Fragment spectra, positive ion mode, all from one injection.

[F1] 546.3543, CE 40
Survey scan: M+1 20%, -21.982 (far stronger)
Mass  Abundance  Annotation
57.0335  4
57.0699  15  C4H9+
67.0541  3
69.0697  4  C5H9+
71.0727  5
71.0853  13  C5H11+
81.0701  5  C6H9+
83.0853  3
85.1014  8  C6H13+
86.0966  38  C5H12N+
95.0857  9  C7H11+
97.1014  3
104.1072  7  C5H14NO+
109.1015  4  C8H13+
146.9821  72  C2H5NaO4P+
341.3052  25  C21H41O3+
487.2805  100  C23H45NaO7P+ (C3H9N lost)
546.3547  78  C26H54NNaO7P+ precursor
-> C26H54NNaO7P+; most likely C26H54NO7P as [M+Na]+. No structure assigned. (p = 0.99). tR 9.8 min.

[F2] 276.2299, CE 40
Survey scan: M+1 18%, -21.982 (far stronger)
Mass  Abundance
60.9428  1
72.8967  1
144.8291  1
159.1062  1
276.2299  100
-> Ion formula C16H31NNaO+; adduct and structure open. Another ion of the same compound would help confirm this. tR 9.4 min.

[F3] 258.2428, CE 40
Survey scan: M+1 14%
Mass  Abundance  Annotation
57.0702  2  C4H9+
71.0857  1
90.0551  1
136.9315  1
154.9420  2
172.9529  3
190.9631  1
198.2221  36  C13H28N+ (C2H4O2 lost)
226.1804  1
228.9785  1
258.2430  100  C15H32NO2+ precursor
-> Tentatively 3-(dodecylamino)propanoic acid, CCCCCCCCCCCCNCCC(=O)O or a related isomer (C15H31NO2, [M+H]+). Class: Carboxylic acids and derivatives. (p = 0.51). tR 9.4 min.
Possible structures for C15H31NO2 [M+H]+ (probability): 3-(dodecylamino)propanoic acid, CCCCCCCCCCCCNCCC(=O)O, p=0.51; something else, p=0.49

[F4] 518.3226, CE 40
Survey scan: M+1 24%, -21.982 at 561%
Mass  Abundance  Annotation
57.0339  6  C3H5O+
57.0702  20  C4H9+
67.0545  4  C5H7+
69.0701  4
71.0732  7
71.0857  16  C5H11+
81.0701  8  C6H9+
83.0857  6  C6H11+
85.1014  11  C6H13+
86.0966  45  C5H12N+
95.0857  10  C7H11+
104.1073  4
109.1014  5  C8H13+
146.9821  80  C2H5NaO4P+
257.2476  4
313.2739  34  C19H37O3+
459.2488  100  C21H41NaO7P+ (C3H9N lost)
518.3228  75  C24H50NNaO7P+ precursor
-> Likely the lipid LPC 16:0 (C24H50NO7P, [M+Na]+). (p = 0.73). tR 9.4 min.

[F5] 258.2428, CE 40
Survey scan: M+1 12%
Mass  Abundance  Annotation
57.0702  4  C4H9+
69.0701  1
71.0858  2  C5H11+
83.0856  1
90.0552  1
198.2221  42  C13H28N+ (C2H4O2 lost)
258.2430  100  C15H32NO2+ precursor
-> Tentatively 3-(dodecylamino)propanoic acid, CCCCCCCCCCCCNCCC(=O)O or a related isomer (C15H31NO2, [M+H]+). Class: Carboxylic acids and derivatives. (p = 0.52). tR 9.8 min.
Possible structures for C15H31NO2 [M+H]+ (probability): 3-(dodecylamino)propanoic acid, CCCCCCCCCCCCNCCC(=O)O, p=0.52; something else, p=0.48

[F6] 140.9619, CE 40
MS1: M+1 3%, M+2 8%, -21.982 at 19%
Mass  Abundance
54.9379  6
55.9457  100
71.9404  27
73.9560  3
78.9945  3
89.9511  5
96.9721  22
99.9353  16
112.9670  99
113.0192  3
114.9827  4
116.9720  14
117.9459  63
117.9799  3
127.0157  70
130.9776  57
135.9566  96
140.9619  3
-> Likely inorganic or metal-containing ion. (p = 0.80). tR 9.4 min.

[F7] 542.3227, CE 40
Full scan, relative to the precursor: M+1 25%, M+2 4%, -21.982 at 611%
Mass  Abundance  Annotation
60.0811  2
67.0545  3
71.0731  3
81.0701  3
86.0966  19  C5H12N+
95.0858  2
104.1072  100  C5H14NO+
146.9821  12  C2H5NaO4P+
337.2735  3
483.2489  69  C23H41NaO7P+ (C3H9N lost)
542.3231  43  C26H50NNaO7P+ precursor
-> C26H50NNaO7P+; most likely C26H50NO7P as [M+Na]+. No structure assigned. (p = 0.97). tR 9.4 min.

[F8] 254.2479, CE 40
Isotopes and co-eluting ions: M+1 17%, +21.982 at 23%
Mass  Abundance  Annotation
55.0546  12  C4H7+
57.0702  12  C4H9+
69.0700  31  C5H9+
71.0857  9  C5H11+
81.0700  13  C6H9+
83.0856  30  C6H11+
95.0856  14  C7H11+
97.0650  8  C6H9O+
97.1013  20  C7H13+
109.1013  7  C8H13+
111.0808  7  C7H11O+
114.0915  9  C6H12NO+
121.1011  10  C9H13+
135.1170  11  C10H15+
149.1328  10
219.2110  24  C16H27+ (H2O + NH3 lost)
237.2213  24  C16H29O+ (NH3 lost)
254.2478  100  C16H32NO+ precursor
-> C16H32NO+; most likely C16H31NO as [M+H]+. No structure assigned. Class: Fatty Acyls. (p = 0.75). tR 9.5 min.

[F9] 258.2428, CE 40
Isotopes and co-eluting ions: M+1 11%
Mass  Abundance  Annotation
57.0702  3  C4H9+
71.0857  2
90.0551  1
104.1074  1
198.2221  40  C13H28N+ (C2H4O2 lost)
258.2430  100  C15H32NO2+ precursor
-> Tentatively 3-(dodecylamino)propanoic acid, CCCCCCCCCCCCNCCC(=O)O or a related isomer (C15H31NO2, [M+H]+). (p = 0.52). tR 9.5 min.
Possible structures for C15H31NO2 [M+H]+ (probability): 3-(dodecylamino)propanoic acid, CCCCCCCCCCCCNCCC(=O)O, p=0.52; something else, p=0.48

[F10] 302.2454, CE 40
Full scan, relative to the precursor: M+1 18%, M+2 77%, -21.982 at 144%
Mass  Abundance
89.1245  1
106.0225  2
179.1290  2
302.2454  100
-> Ion formula C18H33NNaO+; adduct and structure open. Another ion of the same compound would help confirm this. tR 9.7 min.

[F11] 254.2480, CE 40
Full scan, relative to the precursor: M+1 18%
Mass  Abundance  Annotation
55.0546  17  C4H7+
57.0703  18  C4H9+
69.0701  40  C5H9+
71.0858  10  C5H11+
81.0701  13  C6H9+
83.0857  38  C6H11+
95.0858  13  C7H11+
97.0651  10  C6H9O+
97.1015  23  C7H13+
100.0760  12  C5H10NO+
109.1015  9  C8H13+
114.0917  9  C6H12NO+
121.1015  10  C9H13+
135.1172  12  C10H15+
149.1329  8
219.2112  31  C16H27+ (H2O + NH3 lost)
237.2218  25  C16H29O+ (NH3 lost)
254.2482  100  C16H32NO+ precursor
-> C16H32NO+; most likely C16H31NO as [M+H]+. No structure assigned. Class: Fatty Acyls. (p = 0.75). tR 9.3 min.

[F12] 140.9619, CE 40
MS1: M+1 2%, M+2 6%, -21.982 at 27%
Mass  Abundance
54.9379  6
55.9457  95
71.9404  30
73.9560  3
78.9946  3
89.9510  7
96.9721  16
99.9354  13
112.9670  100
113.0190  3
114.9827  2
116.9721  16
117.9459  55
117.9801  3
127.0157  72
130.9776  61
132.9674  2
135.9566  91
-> Likely inorganic or metal-containing ion. (p = 0.80). tR 9.3 min.

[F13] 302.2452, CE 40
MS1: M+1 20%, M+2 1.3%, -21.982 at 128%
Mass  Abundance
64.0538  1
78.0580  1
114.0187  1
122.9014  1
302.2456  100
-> Ion formula C18H33NNaO+; adduct and structure open. Another ion of the same compound would help confirm this. tR 9.6 min.

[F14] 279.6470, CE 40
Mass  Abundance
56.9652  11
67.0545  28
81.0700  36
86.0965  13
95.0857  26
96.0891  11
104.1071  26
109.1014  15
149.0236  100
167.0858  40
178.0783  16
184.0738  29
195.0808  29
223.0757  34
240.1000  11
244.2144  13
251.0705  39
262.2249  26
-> Likely multiply charged ion. Another ion of the same compound would help confirm this. (p = 0.90) The spectrum may be mixed. tR 9.4 min.

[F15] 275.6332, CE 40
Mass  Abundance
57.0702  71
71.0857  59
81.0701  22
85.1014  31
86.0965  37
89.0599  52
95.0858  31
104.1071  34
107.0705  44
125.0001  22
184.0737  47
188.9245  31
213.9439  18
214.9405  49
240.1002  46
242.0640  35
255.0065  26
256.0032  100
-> Likely multiply charged ion. Another ion of the same compound would help confirm this. (p = 0.90) The spectrum may be mixed. tR 9.4 min.

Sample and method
Source: Mus musculus
MS platform: Thermo Q Exactive HF hybrid Orbitrap
This injection: material: brown adipose tissue; treatment: cold exposure 4 C; genotype: wild type; time: 2 days; method: positive mode, BEH C18
Title: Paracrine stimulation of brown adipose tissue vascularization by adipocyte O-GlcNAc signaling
